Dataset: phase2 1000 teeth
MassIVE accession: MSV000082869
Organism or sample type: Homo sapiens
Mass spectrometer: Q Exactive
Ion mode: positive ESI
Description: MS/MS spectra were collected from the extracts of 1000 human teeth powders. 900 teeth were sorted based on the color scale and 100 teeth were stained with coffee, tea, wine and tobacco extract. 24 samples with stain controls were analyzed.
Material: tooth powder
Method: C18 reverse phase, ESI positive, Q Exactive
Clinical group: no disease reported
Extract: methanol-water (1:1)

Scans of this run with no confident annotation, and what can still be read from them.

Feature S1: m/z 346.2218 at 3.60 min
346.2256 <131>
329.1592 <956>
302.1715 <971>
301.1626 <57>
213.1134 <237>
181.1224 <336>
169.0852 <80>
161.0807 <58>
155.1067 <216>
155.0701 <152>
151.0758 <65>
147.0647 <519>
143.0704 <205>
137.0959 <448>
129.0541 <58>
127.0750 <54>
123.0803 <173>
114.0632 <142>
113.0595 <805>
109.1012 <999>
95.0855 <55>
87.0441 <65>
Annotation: Ion formula probably C17H32NO6+. (p = 0.58).
Peaks: 346.2256 precursor; 181.1224 C11H17O2+; 169.0852 C9H13O3+; 161.0807 C7H13O4+; 155.1067 C9H15O2+; 155.0701 C8H11O3+; 151.0758 C9H11O2+; 147.0647 C6H11O4+; 143.0704 C7H11O3+; 137.0959 C9H13O+; 129.0541 C6H9O3+; 127.0750 C7H11O2+; 123.0803 C8H11O+; 113.0595 C6H9O2+; 109.1012 C8H13+; 95.0855 C7H11+; 87.0441 C4H7O2+

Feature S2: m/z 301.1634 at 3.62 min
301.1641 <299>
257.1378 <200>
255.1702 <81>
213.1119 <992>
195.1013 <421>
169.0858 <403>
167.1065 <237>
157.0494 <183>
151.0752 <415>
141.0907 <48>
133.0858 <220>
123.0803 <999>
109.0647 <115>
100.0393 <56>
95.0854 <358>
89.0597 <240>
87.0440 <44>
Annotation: Candidate ion formulas, none certain: C15H25O6+ (94% of fragment height). Top candidate: [M+H]+ of C15H24O6. Under C15H25O6+: fragment formulas: 257.1378 C13H21O5+, 213.1119 C11H17O4+, 195.1013 C11H15O3+, 169.0858 C9H13O3+, 167.1065 C10H15O2+, 157.0494 C7H9O4+, 151.0752 C9H11O2+, 141.0907 C8H13O2+, 133.0858 C6H13O3+, 123.0803 C8H11O+, 109.0647 C7H9O+, 95.0854 C7H11+, 89.0597 C4H9O2+, 87.0440 C4H7O2+.

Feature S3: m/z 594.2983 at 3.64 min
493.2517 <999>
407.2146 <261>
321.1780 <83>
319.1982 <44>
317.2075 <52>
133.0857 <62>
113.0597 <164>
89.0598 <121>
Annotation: Low-mass fragments fit 133.0857 C6H13O3+, 113.0597 C6H9O2+, 89.0598 C4H9O2+.

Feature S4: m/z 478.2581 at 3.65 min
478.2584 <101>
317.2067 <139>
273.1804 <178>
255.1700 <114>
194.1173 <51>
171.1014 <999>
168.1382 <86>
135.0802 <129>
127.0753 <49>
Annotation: Low-mass fragments fit 171.1014 C9H15O3+, 168.1382 C10H18NO+, 135.0802 C9H11O+.

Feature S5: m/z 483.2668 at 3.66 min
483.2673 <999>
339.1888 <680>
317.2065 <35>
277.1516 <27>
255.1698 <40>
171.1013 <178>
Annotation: Ion C22H40N2NaO8+, likely [M+Na]+ of C22H40N2O8; structure open. Likely class: Carboxylic acids and derivatives. (p = 0.90).
Peaks: 483.2673 precursor; 339.1888 C15H28N2NaO5+; 317.2065 C15H29N2O5+; 277.1516 C13H22N2NaO3+; 255.1698 C13H23N2O3+; 171.1013 C9H15O3+

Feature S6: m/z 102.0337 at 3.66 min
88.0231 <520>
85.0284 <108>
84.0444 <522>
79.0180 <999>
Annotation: Ion formula C7H4N+; adduct and structure open. This ion alone may not settle the call. Some main peaks are unassigned, so the spectrum may be mixed.

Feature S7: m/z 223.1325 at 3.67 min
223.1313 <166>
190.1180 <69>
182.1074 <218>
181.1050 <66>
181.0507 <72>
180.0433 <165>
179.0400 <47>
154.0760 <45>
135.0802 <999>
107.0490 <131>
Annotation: Ion C13H19O3+, likely [M+H]+ of C13H18O3; structure open. A better scan would help confirm this. (p = 0.79).
Peaks: 223.1313 precursor; 135.0802 C9H11O+; 107.0490 C7H7O+

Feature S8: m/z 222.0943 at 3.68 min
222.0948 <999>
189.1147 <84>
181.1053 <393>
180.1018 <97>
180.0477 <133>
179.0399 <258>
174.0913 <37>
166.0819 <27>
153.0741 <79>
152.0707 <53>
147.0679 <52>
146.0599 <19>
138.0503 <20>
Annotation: Ion C12H16NOS+, likely [M+H]+ of C12H15NOS; structure open. (p = 0.76).
Peaks: 222.0948 precursor; 189.1147 C12H15NO+•; 180.0477 C9H10NOS+; 179.0399 C9H9NOS+•; 174.0913 C11H12NO+; 153.0741 C9H13S+; 147.0679 C9H9NO+•; 146.0599 C9H8NO+
Structure candidates for C12H15NOS [M+H]+, most likely first: 1-isothiocyanato-4-methoxy-2-methyl-5-propan-2-ylbenzene, COc1cc(C)c(N=C=S)cc1C(C)C, p=0.11; something else, p=0.89

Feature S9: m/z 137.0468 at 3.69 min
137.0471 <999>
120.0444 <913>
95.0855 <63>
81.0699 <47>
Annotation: Unassigned.

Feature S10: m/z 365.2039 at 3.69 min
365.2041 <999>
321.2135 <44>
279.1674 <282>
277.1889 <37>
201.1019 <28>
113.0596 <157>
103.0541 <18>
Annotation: Neutral losses: CO2 to 321.2135. Low-mass fragments fit 113.0596 C6H9O2+, 103.0541 C8H7+.

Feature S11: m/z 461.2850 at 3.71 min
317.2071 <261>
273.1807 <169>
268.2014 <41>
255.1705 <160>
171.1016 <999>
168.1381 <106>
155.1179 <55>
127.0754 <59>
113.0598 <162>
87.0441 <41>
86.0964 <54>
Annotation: Ion C22H41N2O8+, likely [M+H]+ of C22H40N2O8; structure open. (p = 0.84).
Peaks: 317.2071 C15H29N2O5+; 273.1807 C13H25N2O4+; 255.1705 C13H23N2O3+; 171.1016 C9H15O3+; 168.1381 C10H18NO+; 155.1179 C8H15N2O+; 127.0754 C7H11O2+; 113.0598 C6H9O2+; 87.0441 C4H7O2+; 86.0964 C5H12N+

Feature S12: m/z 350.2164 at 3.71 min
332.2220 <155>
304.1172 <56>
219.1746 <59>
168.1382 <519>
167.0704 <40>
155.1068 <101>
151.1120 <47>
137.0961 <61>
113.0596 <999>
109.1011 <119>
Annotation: Candidate ion formulas, none certain: C16H32NO7+ (87% of fragment height). Top candidate: [M+NH4]+ of C16H28O7. Under C16H32NO7+: fragment formulas: 219.1746 C15H23O+, 168.1382 C10H18NO+, 167.0704 C9H11O3+, 155.1068 C9H15O2+, 151.1120 C10H15O+, 137.0961 C9H13O+, 113.0596 C6H9O2+, 109.1011 C8H13+.

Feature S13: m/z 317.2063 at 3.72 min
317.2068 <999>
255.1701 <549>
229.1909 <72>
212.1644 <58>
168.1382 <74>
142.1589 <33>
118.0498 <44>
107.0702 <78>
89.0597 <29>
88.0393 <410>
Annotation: Ion formula probably C15H29N2O5+. A better scan would help confirm this. (p = 0.75).
Peaks: 317.2068 precursor; 255.1701 C13H23N2O3+; 229.1909 C12H25N2O2+; 212.1644 C12H22NO2+; 168.1382 C10H18NO+; 142.1589 C9H20N+; 118.0498 C4H8NO3+; 107.0702 C4H11O3+; 89.0597 C4H9O2+; 88.0393 C3H6NO2+

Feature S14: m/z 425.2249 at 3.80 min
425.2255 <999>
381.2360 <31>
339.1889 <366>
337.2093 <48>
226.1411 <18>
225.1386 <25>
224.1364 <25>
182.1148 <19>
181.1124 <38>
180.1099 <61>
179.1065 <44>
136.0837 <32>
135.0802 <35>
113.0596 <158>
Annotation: Ion C19H34N2NaO7+, likely [M+Na]+ of C19H34N2O7; structure open. Likely class: Carboxylic acids and derivatives. (p = 0.84).
Peaks: 425.2255 precursor; 381.2360 C18H34N2NaO5+; 339.1889 C15H28N2NaO5+; 337.2093 C16H30N2NaO4+; 226.1411 C10H21NNaO3+; 225.1386 C15H17N2+; 179.1065 C11H15O2+; 135.0802 C9H11O+; 113.0596 C6H9O2+
Structure candidates for C19H34N2O7 [M+Na]+, most likely first: C=C(C)C(=O)OCCOC(=O)NCC(C)(C)CC(C)CCNC(=O)OCCO, p=0.11; C=C(C)C(=O)OCCOC(=O)NCCC(C)CC(C)(C)CNC(=O)OCCO, p=0.09; C=C(C)C(=O)OCCOC(=O)NCC(C)CC(C)(C)CCNC(=O)OCCO (in silico), p=0.07; C=C(C)C(=O)OCCOC(=O)NCCC(C)(C)CC(C)CNC(=O)OCCO (in silico), p=0.06; something else, p=0.67

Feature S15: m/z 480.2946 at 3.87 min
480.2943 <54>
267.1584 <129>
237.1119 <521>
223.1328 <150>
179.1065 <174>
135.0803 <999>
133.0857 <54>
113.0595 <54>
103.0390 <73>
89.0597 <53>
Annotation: Ion C26H42NO7+, likely [M+NH4]+ of C26H38O7; structure open. (p = 0.86).
Peaks: 480.2943 precursor; 267.1584 C15H23O4+; 237.1119 C13H17O4+; 223.1328 C13H19O3+; 179.1065 C11H15O2+; 135.0803 C9H11O+; 113.0595 C6H9O2+; 103.0390 C4H7O3+

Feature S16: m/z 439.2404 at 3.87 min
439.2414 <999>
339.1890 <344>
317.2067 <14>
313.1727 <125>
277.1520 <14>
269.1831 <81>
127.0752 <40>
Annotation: Ion formula probably C20H36N2NaO7+. This ion alone may not settle the call. (p = 0.65).
Peaks: 439.2414 precursor; 339.1890 C15H28N2NaO5+; 317.2067 C15H29N2O5+; 313.1727 C13H26N2NaO5+; 277.1520 C13H22N2NaO3+; 269.1831 C12H26N2NaO3+; 127.0752 C7H11O2+

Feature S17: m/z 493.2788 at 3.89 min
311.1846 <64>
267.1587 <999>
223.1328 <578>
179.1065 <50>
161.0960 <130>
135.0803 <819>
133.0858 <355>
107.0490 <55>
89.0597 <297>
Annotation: Tentatively CC(C)(c1ccc(OCCOCCOCCO)cc1)c1ccc(OCCOCCOCCO)cc1 (C27H40O8, [M+H]+). Likely class: Benzene and substituted derivatives. (p = 0.52).
Peaks: 311.1846 C17H27O5+; 267.1587 C15H23O4+; 223.1328 C13H19O3+; 179.1065 C11H15O2+; 161.0960 C11H13O+; 135.0803 C9H11O+; 107.0490 C7H7O+
Structure candidates for C27H40O8 [M+H]+, most likely first: CC(C)(c1ccc(OCCOCCOCCO)cc1)c1ccc(OCCOCCOCCO)cc1, p=0.52; CCC(c1ccc(OCCOCCOCCO)cc1)c1ccc(OCCOCCOCCO)cc1, p=0.04; something else, p=0.44

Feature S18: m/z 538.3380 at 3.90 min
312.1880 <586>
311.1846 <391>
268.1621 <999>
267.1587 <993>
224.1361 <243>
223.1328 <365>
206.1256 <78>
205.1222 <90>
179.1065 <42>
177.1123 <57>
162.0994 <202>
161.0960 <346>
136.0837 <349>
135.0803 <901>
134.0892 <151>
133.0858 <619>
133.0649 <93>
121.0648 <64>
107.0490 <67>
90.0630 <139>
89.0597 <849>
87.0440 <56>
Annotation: Low-mass fragments fit 135.0803 C9H11O+, 133.0858 C6H13O3+, 121.0648 C8H9O+, 107.0490 C7H7O+, 89.0597 C4H9O2+, 87.0440 C4H7O2+. Possible markers: 133.0858 (polyethylene glycol unit), 89.0597 (polyethylene glycol unit).

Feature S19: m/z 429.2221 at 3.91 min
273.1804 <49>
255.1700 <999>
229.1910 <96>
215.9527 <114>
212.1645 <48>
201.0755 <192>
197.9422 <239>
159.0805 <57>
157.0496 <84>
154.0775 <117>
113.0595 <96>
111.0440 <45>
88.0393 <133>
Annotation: Ion C20H33N2O8+, likely [M+H]+ of C20H32N2O8; structure open. (p = 0.71).
Peaks: 273.1804 C13H25N2O4+; 255.1700 C13H23N2O3+; 229.1910 C12H25N2O2+; 212.1645 C12H22NO2+; 201.0755 C9H13O5+; 159.0805 C11H11O+; 157.0496 C7H9O4+; 154.0775 C12H10+•; 113.0595 C6H9O2+; 111.0440 C6H7O2+; 88.0393 C3H6NO2+

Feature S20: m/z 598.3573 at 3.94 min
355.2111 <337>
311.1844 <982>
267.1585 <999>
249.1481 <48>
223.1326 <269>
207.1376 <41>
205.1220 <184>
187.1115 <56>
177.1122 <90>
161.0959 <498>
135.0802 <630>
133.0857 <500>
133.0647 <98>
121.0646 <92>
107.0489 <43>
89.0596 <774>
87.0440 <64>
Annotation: Tentatively CC(C)(c1ccc(OCCOCCOCCOCCO)cc1)c1ccc(OCCOCCOCCOCCO)cc1 or a related isomer (C31H48O10, [M+NH4]+). Likely class: Benzene and substituted derivatives. (p = 0.51).
Peaks: 355.2111 C19H31O6+; 311.1844 C17H27O5+; 267.1585 C15H23O4+; 249.1481 C15H21O3+; 223.1326 C13H19O3+; 207.1376 C13H19O2+; 205.1220 C13H17O2+; 187.1115 C13H15O+; 177.1122 C8H17O4+; 161.0959 C11H13O+; 135.0802 C9H11O+; 133.0857 C6H13O3+; 133.0647 C9H9O+; 121.0646 C8H9O+; 107.0489 C7H7O+; 89.0596 C4H9O2+; 87.0440 C4H7O2+
Structure candidates for C31H48O10 [M+NH4]+, most likely first: CC(C)(c1ccc(OCCOCCOCCOCCO)cc1)c1ccc(OCCOCCOCCOCCO)cc1, p=0.37; CCC(c1ccc(OCCOCCOCCOCCO)cc1)c1ccc(OCCOCCOCCOCCO)cc1, p=0.07; CC(C)(c1ccc(OCCOCCOCCO)cc1)c1ccc(OCCOCCOCCOCCO)c(CCO)c1, p=0.03; something else, p=0.53

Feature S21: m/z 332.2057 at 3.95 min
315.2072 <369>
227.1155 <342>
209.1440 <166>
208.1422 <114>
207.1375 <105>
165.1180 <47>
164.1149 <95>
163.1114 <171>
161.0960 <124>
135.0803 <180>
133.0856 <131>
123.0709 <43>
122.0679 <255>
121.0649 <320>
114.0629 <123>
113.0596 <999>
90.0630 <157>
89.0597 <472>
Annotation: Ion formula C16H30NO6+; adduct and structure open. A better scan would help confirm this. (p = 0.96).
Peaks: 227.1155 C11H17NO4+•; 207.1375 C13H19O2+; 163.1114 C11H15O+; 161.0960 C11H13O+; 135.0803 C9H11O+; 133.0856 C6H13O3+; 121.0649 C8H9O+; 113.0596 C6H9O2+; 89.0597 C4H9O2+

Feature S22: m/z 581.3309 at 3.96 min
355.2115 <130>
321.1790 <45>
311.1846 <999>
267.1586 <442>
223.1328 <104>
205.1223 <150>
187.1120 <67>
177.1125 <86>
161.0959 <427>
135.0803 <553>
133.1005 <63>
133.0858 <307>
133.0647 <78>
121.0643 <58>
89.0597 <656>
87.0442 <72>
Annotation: Tentatively CC(C)(c1ccc(OCCOCCOCCOCCO)cc1)c1ccc(OCCOCCOCCOCCO)cc1 or a related isomer (C31H48O10, [M+H]+). Likely class: Benzene and substituted derivatives. (p = 0.51).
Peaks: 355.2115 C19H31O6+; 311.1846 C17H27O5+; 267.1586 C15H23O4+; 223.1328 C13H19O3+; 205.1223 C13H17O2+; 187.1120 C13H15O+; 177.1125 C8H17O4+; 161.0959 C11H13O+; 135.0803 C9H11O+; 133.1005 C10H13+; 133.0858 C6H13O3+; 133.0647 C9H9O+; 121.0643 C8H9O+; 89.0597 C4H9O2+; 87.0442 C4H7O2+
Structure candidates for C31H48O10 [M+H]+, most likely first: CC(C)(c1ccc(OCCOCCOCCOCCO)cc1)c1ccc(OCCOCCOCCOCCO)cc1, p=0.35; CCC(c1ccc(OCCOCCOCCOCCO)cc1)c1ccc(OCCOCCOCCOCCO)cc1, p=0.05; something else, p=0.60
